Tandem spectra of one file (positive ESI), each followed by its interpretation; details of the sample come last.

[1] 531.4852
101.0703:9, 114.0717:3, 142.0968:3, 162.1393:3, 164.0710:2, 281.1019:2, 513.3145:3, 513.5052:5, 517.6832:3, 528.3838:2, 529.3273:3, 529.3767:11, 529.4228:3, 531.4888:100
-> The ion is C32H64N2NaO2+. This ion alone may not settle the call. RT = 9.7 min

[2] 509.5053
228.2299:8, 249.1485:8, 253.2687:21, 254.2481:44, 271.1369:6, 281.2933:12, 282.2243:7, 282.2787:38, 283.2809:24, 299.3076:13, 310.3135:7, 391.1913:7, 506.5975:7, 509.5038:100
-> Best ion formula, uncertain: C32H65N2O2+. This scan alone may not settle the call. RT = 9.7 min

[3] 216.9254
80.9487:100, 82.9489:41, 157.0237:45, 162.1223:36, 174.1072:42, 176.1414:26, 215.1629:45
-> Reads as inorganic or metal-containing ion. This scan alone may not settle the call. RT = 9.9 min

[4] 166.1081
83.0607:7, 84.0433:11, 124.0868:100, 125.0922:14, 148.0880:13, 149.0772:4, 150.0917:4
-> By mass alone: 124.0868 C6H10N3+, 83.0607 C4H7N2+. RT = 10.1 min

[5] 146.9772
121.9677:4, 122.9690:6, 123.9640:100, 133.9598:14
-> Reads as inorganic or metal-containing ion. RT = 10.2 min

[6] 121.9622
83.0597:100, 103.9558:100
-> Reads as inorganic or metal-containing ion. This scan alone may not settle the call. RT = 10.2 min

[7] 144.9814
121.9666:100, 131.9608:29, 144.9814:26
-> Reads as inorganic or metal-containing ion. RT = 10.2 min

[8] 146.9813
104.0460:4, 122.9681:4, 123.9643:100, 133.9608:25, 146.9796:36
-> Reads as inorganic or metal-containing ion. RT = 10.3 min

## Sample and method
Sample origin: Homo sapiens
MS platform: maXis impact HD
Preparation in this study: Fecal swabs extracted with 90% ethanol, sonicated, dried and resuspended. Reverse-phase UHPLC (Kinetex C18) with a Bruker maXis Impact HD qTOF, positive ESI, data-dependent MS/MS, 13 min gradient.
Material: stool (fecal swab)
Method: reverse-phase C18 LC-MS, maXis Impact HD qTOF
Extract: 90% ethanol-water
Study: American Gut Phase 1 - Metabolomics
Repository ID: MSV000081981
